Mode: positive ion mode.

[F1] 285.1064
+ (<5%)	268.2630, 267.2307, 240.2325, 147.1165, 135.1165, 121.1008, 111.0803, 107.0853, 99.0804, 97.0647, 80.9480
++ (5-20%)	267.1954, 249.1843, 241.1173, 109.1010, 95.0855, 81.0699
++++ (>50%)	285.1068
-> Mass differences fit CO2 to 241.1173. Low-mass fragments fit 107.0853 C8H11+, 99.0804 C6H11O+, 95.0855 C7H11+, 81.0699 C6H9+. Elutes at 4.2 min.

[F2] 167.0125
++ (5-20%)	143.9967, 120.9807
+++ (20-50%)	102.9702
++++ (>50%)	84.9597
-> Likely inorganic or metal-containing ion. Confidence 0.80. Elutes at 3.9 min.

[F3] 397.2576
++ (5-20%)	379.3138, 369.0219, 323.1863 [C18H27O5+ loss of C4H10O], 219.1738 [C15H23O+], 219.1381 [C14H19O2+], 205.0853 [C12H13O3+], 163.1116 [C11H15O+], 154.0774, 149.0599 [C9H9O2+], 101.0594 [C5H9O2+]
+++ (20-50%)	285.1331 [C14H21O6+], 119.0853 [C9H11+], 107.0490 [C7H7O+]
++++ (>50%)	267.1222 [C14H19O5+]
-> [M+H]+ of C22H36O6; best candidate, uncertain: CC(C)(C)c1cc(CCC(=O)OCC(CO)(CO)CO)cc(C(C)(C)C)c1O. Confidence 0.64. Elutes at 4.3 min.
Chance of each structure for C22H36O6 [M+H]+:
CC(C)(C)c1cc(CCC(=O)OCC(CO)(CO)CO)cc(C(C)(C)C)c1O, p=64%
CC(C)(C)c1cc(CCC(=O)C(O)C(CO)(CO)CO)cc(C(C)(C)C)c1O, p=3%
something else, p=33%

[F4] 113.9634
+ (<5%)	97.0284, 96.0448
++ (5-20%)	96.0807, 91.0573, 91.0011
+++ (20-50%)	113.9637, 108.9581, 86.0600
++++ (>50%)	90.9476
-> No annotation. Elutes at 4.1 min.

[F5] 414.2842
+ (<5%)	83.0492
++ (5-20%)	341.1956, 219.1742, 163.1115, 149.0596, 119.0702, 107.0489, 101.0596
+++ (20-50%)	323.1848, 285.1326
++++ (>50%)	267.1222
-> The ion is C22H40NO6+. Much of the strong signal is not assigned to this ion. Elutes at 4.3 min.

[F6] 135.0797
++ (5-20%)	135.0802 [C9H11O+ precursor], 109.0647 [C7H9O+ loss of C2H2], 105.0698 [C8H9+ loss of CH2O], 91.0541 [C7H7+ loss of C2H4O]
++++ (>50%)	107.0854 [C8H11+ loss of CO]
-> C9H11O+; most likely C9H10O as [M+H]+. No structure assigned. Class: Benzene and substituted derivatives. Confidence 0.88. Elutes at 4.5 min.
Chance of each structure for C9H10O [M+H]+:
3,4-Dimethylbenzaldehyde, Cc1ccc(C=O)cc1C, p=15%
2,4-Dimethylbenzaldehyde, Cc1ccc(C=O)c(C)c1, p=7%
3,5-Dimethylbenzaldehyde, Cc1cc(C)cc(C=O)c1, p=4%
something else, p=74%

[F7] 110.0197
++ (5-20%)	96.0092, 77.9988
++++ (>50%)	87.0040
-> Likely magnesium adduct ion: MgC2H4N3O+. Confidence 0.92. Elutes at 3.9 min.

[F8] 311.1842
+ (<5%)	191.1064 [C12H15O2+], 181.0493 [C9H9O4+]
++ (5-20%)	311.1849 [C17H27O5+ precursor], 293.1742 [C17H25O4+ loss of H2O], 255.1223 [C13H19O5+ loss of C4H8], 153.0545 [C8H9O3+]
++++ (>50%)	237.1119 [C13H17O4+ loss of C4H10O], 209.1170 [C12H17O3+]
-> C17H27O5+; most likely C17H26O5 as [M+H]+. No structure assigned. Confidence 0.83. Elutes at 4.2 min.

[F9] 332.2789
+ (<5%)	81.0699 [C6H9+]
++ (5-20%)	279.2315 [C18H31O2+ loss of 2 H2O + NH3], 209.1901, 149.1324 [C11H17+], 141.0908 [C8H13O2+], 125.0959 [C8H13O+], 123.1165 [C9H15+], 113.0596 [C6H9O2+], 97.0648 [C6H9O+], 93.0697 [C7H9+], 83.0856 [C6H11+]
+++ (20-50%)	191.1792, 153.1273 [C10H17O+], 121.1011 [C9H13+], 109.1011 [C8H13+], 107.0854 [C8H11+], 95.0854 [C7H11+]
++++ (>50%)	135.1167 [C10H15+]
-> C18H38NO4+; most likely C18H34O4 as [M+NH4]+. No structure assigned. Confidence 0.89. Elutes at 4.5 min.
Chance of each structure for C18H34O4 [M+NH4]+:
CC(C)CC(C)(C#CC(C)(CC(C)C)OCCO)OCCO, p=29%
something else, p=71%

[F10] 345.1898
+ (<5%)	109.1017 [C8H13+]
++ (5-20%)	90.9765, 81.0701 [C6H9+]
++++ (>50%)	197.0806 [C10H13O4+], 169.0858 [C9H13O3+]
-> Ion formula probably C17H29O7+. Confidence 0.66. Elutes at 4.1 min.

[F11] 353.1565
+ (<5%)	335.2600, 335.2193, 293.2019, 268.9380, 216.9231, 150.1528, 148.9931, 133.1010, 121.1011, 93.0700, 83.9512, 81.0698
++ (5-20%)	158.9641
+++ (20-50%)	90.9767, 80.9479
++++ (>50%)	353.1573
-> Ion formula probably C16H26NaO7+. This ion alone may not settle the call. Elutes at 4.0 min.

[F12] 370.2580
++ (5-20%)	219.1743 [C15H23O+], 163.1117 [C11H15O+], 117.0544 [C5H9O3+]
+++ (20-50%)	149.0596 [C9H9O2+]
++++ (>50%)	241.1068 [C12H17O5+], 223.0964, 107.0490 [C7H7O+]
-> The ion is C20H36NO5+. Confidence 0.98. Elutes at 4.4 min.

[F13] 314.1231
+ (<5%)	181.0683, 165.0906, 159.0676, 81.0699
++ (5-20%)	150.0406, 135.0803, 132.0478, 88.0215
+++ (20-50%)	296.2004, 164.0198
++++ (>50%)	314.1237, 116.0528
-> Ion formula probably C14H20NO7+. This spectrum alone may not be enough to confirm it. Elutes at 4.1 min.

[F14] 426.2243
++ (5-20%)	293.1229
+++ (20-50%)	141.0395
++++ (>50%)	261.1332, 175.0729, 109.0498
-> Formula candidates: C23H33NNaO5+, score 0.13. Elutes at 4.1 min.

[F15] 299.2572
++ (5-20%)	282.2796, 263.2361 [C18H31O+ loss of 2 H2O], 245.2265 [C18H29+ loss of 3 H2O], 161.1330 [C12H17+], 149.1321 [C11H17+], 147.1165 [C11H15+], 135.1168 [C10H15+], 133.1010 [C10H13+], 123.1166 [C9H15+], 111.1165 [C8H15+], 109.1011 [C8H13+], 107.0854 [C8H11+], 93.0700 [C7H9+]
+++ (20-50%)	97.1011 [C7H13+], 95.0854 [C7H11+], 83.0857 [C6H11+], 81.0700 [C6H9+]
++++ (>50%)	281.2666
-> Ion formula probably C18H35O3+. Confidence 0.84. Elutes at 4.4 min.

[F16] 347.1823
+ (<5%)	233.0785 [C11H14NaO4+]
++ (5-20%)	175.0728 [C9H12NaO2+], 80.9479
+++ (20-50%)	248.1015 [C12H17NaO4+•], 221.1146 [C11H18NaO3+]
++++ (>50%)	347.1827 [C18H28NaO5+ precursor], 249.1093 [C12H18NaO4+ loss of C6H10O]
-> Ion formula probably C18H28NaO5+. Confidence 0.66. Elutes at 4.4 min.

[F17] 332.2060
++ (5-20%)	269.2092, 251.2003, 181.0863 [C10H13O3+], 123.1169 [C9H15+], 114.0630
++++ (>50%)	113.0596 [C6H9O2+]
-> Ion formula probably C16H30NO6+. Confidence 0.52. Elutes at 4.0 min.

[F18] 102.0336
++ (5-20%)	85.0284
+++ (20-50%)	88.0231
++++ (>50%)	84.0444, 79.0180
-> No annotation. Elutes at 4.3 min.

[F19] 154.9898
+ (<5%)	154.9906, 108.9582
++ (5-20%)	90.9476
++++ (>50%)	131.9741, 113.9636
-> Likely inorganic or metal-containing ion. Confidence 0.80. Elutes at 4.4 min.

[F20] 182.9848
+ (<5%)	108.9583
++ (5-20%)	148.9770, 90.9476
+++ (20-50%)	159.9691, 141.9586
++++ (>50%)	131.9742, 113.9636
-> Likely iron adduct ion: FeC5H7N2O2+. Confidence 0.91. Elutes at 4.1 min.

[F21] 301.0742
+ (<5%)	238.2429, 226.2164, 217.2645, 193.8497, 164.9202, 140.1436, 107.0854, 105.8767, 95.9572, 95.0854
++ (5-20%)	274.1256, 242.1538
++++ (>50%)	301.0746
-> Ion formula probably C18H15NaOP+. This ion alone may not settle the call. Elutes at 3.8 min.

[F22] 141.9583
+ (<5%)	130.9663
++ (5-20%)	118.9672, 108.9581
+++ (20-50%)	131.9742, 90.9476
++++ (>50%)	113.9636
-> Likely inorganic or metal-containing ion. Confidence 0.80. Elutes at 4.4 min.

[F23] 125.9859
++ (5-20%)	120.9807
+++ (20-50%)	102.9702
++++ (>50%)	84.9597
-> Likely calcium adduct ion: CaC3H4NO2+. Confidence 0.65. Elutes at 4.1 min.

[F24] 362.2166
+ (<5%)	179.1438 [C12H19O+], 167.1067 [C10H15O2+]
++ (5-20%)	327.1797 [C17H27O6+ loss of H2O + NH3]
+++ (20-50%)	253.1431 [C14H21O4+]
++++ (>50%)	197.0806 [C10H13O4+], 169.0858 [C9H13O3+]
-> C17H32NO7+; most likely C17H28O7 as [M+NH4]+. No structure assigned. Confidence 0.83. Elutes at 4.1 min.

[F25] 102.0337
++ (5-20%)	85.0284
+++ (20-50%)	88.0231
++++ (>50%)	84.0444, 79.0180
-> Ion formula probably C7H4N+. This ion alone may not settle the call. Much of the strong signal is not assigned to this ion. Elutes at 3.8 min.

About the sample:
Species: Homo sapiens
MS platform: Q Exactive
This injection: material: tooth powder; extract: methanol-water (1:1); clinical group: no disease reported; method: C18 reverse phase, ESI positive, Q Exactive
Study: phase2 1000 teeth
Keywords: Teeth, Stains
